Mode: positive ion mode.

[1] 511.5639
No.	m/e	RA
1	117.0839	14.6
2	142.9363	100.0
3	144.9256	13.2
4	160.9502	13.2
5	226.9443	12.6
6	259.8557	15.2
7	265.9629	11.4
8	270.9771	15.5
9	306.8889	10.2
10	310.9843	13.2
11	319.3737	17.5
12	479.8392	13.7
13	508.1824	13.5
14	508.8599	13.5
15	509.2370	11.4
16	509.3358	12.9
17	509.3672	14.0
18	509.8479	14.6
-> Likely inorganic or metal-containing ion. Elutes at 583 s.

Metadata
Source: Homo sapiens
Mass spectrometer: maXis
Sample: clinical group: healthy; method: electrospray ionization (positive), C18 reverse phase, maXis Impact; material: skin swab; extract: ethanol-water (1:1)
Dataset: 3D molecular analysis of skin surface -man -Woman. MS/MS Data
